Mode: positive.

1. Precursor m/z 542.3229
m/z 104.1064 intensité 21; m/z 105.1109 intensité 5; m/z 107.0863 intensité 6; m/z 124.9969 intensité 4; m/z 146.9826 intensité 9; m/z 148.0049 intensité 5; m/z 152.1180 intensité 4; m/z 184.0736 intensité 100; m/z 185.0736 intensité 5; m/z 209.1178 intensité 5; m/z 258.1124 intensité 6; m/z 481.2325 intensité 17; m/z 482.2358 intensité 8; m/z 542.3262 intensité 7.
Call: Tentatively the lipid LPC 20:5 (C28H48NO7P, [M+H]+). Retention 3.2 min.
Peaks: 104.1064 = C5H14NO+ | 107.0863 = C8H11+ | 184.0736 = C5H15NO4P+ | 209.1178 = C12H17O3+ | 258.1124 = C15H16NO3+ | 542.3262 = precursor

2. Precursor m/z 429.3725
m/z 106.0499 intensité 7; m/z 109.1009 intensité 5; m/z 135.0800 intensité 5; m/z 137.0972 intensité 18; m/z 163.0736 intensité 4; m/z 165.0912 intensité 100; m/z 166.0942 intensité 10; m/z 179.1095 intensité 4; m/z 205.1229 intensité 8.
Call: The ion is C29H49O2+. A better scan would help confirm this. Retention 3.2 min.
Peaks: 109.1009 = C8H13+ | 135.0800 = C9H11O+ | 165.0912 = C10H13O2+ | 205.1229 = C13H17O2+

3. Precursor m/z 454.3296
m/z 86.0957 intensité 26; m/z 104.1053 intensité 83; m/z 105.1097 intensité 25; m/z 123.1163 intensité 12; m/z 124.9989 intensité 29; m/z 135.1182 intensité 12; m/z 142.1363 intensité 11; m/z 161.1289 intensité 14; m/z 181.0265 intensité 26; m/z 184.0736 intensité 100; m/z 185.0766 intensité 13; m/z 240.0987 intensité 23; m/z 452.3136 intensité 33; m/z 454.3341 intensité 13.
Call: Likely the lipid LPC O-14:0 (C22H48NO6P, [M+H]+). Retention 3.2 min.
Peaks: 86.0957 = C5H12N+ | 123.1163 = C9H15+ | 124.9989 = C2H6O4P+ | 181.0265 = C5H10O5P+ | 184.0736 = C5H15NO4P+ | 240.0987 = C8H19NO5P+

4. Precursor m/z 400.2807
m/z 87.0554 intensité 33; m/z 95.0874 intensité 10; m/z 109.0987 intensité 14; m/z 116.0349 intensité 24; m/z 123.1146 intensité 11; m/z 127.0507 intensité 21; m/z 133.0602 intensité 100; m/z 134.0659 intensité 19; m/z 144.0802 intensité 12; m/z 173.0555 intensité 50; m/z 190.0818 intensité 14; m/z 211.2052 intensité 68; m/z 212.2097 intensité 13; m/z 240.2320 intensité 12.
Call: [M+H]+ of C20H37N3O5; a weak lead is CCCCCCCCCCCCCC(=O)NCC(=O)NC(CC(N)=O)C(=O)O or something close to it. Likely class: Carboxylic acids and derivatives. Retention 3.2 min.
Peaks: 87.0554 = C3H7N2O+ | 116.0349 = C4H6NO3+ | 127.0507 = C5H7N2O2+ | 133.0602 = C4H9N2O3+ | 144.0802 = C10H10N+ | 173.0555 = C6H9N2O4+ | 190.0818 = C6H12N3O4+ | 211.2052 = C14H27O+ | 240.2320 = C15H30NO+
Candidates for C20H37N3O5 [M+H]+, with the chance of each: CCCCCCCCCCCCCC(=O)NCC(=O)NC(CC(N)=O)C(=O)O, p=0.64 | not listed, p=0.36

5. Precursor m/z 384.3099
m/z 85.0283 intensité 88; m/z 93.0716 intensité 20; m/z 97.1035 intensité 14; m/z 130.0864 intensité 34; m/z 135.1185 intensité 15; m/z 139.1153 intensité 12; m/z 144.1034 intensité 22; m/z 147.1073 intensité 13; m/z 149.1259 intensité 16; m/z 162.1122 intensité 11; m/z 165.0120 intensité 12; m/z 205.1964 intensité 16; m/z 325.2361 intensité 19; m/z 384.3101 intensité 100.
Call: Best ion formula, uncertain: C22H42NO4+. Retention 3.3 min.

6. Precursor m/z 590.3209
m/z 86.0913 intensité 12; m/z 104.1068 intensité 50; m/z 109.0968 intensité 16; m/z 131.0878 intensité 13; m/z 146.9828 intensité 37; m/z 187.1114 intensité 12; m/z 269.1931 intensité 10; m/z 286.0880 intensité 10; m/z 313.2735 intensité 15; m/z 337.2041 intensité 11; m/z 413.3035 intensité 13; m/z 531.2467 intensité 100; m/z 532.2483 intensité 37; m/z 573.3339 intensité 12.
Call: Tentatively the lipid LPC 22:6 (C30H50NO7P, [M+Na]+). Retention 3.4 min.
Peaks: 104.1068 = C5H14NO+ | 187.1114 = C13H15O+ | 313.2735 = C19H37O3+ | 531.2467 = C27H41NaO7P+ (loss of C3H9N)

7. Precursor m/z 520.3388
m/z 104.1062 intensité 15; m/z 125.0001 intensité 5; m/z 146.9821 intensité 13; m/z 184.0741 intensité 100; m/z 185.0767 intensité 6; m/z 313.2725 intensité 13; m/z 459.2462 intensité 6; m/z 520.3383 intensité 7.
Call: The ion is C26H51NO7P+. A better scan would help confirm this. Retention 3.5 min.

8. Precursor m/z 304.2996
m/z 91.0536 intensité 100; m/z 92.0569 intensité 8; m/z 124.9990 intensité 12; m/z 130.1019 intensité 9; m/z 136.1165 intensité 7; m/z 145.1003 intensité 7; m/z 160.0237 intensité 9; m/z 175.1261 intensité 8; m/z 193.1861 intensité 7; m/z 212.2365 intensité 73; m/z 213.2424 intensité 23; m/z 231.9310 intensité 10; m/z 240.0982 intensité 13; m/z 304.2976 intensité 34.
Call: [M]+ of C21H38N; a weak lead is Benzododecinium, CCCCCCCCCCCC[N+](C)(C)Cc1ccccc1 or something close to it. Likely class: Benzene and substituted derivatives. A better scan would help confirm this. Retention 3.5 min.
Peaks: 91.0536 = C7H7+ | 145.1003 = C11H13+ | 212.2365 = C14H30N+ (loss of C7H8) | 304.2976 = precursor
Candidates, with the chance of each: Benzododecinium, CCCCCCCCCCCC[N+](C)(C)Cc1ccccc1 as [M]+, p=0.54 | N-benzyltetradecan-1-amine, CCCCCCCCCCCCCCNCc1ccccc1 as [M+H]+, p=0.03 | not listed, p=0.43

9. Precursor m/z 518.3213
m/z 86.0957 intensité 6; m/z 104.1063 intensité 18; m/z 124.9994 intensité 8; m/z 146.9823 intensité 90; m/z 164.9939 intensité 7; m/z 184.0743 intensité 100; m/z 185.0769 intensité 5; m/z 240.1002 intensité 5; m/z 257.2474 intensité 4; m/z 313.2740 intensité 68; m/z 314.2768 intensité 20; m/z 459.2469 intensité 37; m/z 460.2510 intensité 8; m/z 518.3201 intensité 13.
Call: The ion is C24H50NNaO7P+. Likely class: Glycerophospholipids. Retention 3.5 min.
Peaks: 86.0957 = C5H12N+ | 104.1063 = C5H14NO+ | 146.9823 = C2H5NaO4P+ | 240.1002 = C8H19NO5P+ | 257.2474 = C16H33O2+ | 313.2740 = C19H37O3+ | 459.2469 = C21H41NaO7P+ (loss of C3H9N) | 518.3201 = precursor

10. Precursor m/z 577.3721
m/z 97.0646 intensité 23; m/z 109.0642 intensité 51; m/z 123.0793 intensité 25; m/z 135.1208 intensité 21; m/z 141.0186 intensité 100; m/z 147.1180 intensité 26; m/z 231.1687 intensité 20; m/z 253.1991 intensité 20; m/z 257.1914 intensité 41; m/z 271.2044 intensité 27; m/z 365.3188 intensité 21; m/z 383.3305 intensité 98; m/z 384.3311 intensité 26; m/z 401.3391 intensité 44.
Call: Ion C33H53O8+, likely [M+H]+ of C33H52O8; structure open. Retention 3.6 min.
Peaks: 97.0646 = C6H9O+ | 109.0642 = C7H9O+ | 123.0793 = C8H11O+ | 141.0186 = C6H5O4+ | 271.2044 = C19H27O+ | 365.3188 = C27H41+ | 383.3305 = C27H43O+ | 401.3391 = C27H45O2+
Candidates for C33H52O8 [M+H]+, with the chance of each: calcidiol 3-O-(beta-glucuronide), C=C1CCC(OC2OC(C(=O)O)C(O)C(O)C2O)CC1=CC=C1CCCC2(C)C1CCC2C(C)CCCC(C)(C)O, p=0.23 | not listed, p=0.77

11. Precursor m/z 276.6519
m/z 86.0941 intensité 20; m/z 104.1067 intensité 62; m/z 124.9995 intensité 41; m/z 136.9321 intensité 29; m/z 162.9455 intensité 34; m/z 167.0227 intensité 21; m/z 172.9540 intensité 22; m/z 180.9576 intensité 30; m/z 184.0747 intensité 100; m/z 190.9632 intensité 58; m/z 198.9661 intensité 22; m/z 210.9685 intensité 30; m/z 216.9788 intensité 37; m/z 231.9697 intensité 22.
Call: No confident formula. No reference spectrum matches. Retention 3.6 min.

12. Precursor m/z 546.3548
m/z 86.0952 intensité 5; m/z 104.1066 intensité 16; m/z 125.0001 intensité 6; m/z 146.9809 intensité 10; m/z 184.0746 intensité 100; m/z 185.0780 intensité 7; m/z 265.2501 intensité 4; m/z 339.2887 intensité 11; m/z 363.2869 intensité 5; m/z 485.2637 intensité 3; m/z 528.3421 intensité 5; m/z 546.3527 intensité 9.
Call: Likely the lipid LPC 20:3 (C28H52NO7P, [M+H]+). Retention 3.7 min.
Peaks: 104.1066 = C5H14NO+ | 125.0001 = C2H6O4P+ | 184.0746 = C12H10NO+ | 339.2887 = C21H39O3+ | 528.3421 = C28H51NO6P+ (loss of H2O) | 546.3527 = precursor

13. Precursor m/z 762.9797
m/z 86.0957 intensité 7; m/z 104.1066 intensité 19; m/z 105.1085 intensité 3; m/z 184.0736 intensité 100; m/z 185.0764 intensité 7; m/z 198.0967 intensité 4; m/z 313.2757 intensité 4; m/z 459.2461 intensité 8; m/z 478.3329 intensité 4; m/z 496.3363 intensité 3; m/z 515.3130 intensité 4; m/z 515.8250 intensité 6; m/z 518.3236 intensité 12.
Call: Fragments with one fitting formula: 104.1066 C5H14NO+, 86.0957 C5H12N+. Often a marker: 104.1066 (choline); isomers are possible. No confident formula. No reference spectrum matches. Retention 3.7 min.

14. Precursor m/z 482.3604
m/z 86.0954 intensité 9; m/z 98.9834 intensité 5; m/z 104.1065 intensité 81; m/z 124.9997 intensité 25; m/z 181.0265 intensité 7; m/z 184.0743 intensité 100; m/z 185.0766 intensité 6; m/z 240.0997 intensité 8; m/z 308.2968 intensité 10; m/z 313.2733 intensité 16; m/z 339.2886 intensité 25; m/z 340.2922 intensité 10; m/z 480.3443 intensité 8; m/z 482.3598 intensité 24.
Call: Likely the lipid LPC O-16:0 (C24H52NO6P, [M+H]+). Retention 3.8 min.
Peaks: 86.0954 = C5H12N+ | 98.9834 = H4O4P+ | 104.1065 = C5H14NO+ | 124.9997 = C2H6O4P+ | 181.0265 = C5H10O5P+ | 240.0997 = C8H19NO5P+ | 313.2733 = C19H37O3+ | 339.2886 = C21H39O3+ | 482.3598 = precursor

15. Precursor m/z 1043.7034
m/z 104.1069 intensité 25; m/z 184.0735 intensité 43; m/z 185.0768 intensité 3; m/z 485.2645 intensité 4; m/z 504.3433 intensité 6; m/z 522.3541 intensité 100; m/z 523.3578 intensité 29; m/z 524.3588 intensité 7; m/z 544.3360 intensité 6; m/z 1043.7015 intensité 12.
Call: The ion is C52H105N2O14P2+. Much of the strong signal is not assigned to this ion. Retention 3.8 min.

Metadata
Sample origin: Mus musculus
Acquired on: impact
Run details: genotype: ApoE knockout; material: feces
Study: ApoE-Knockout Mice Hypoxia Antibiotics
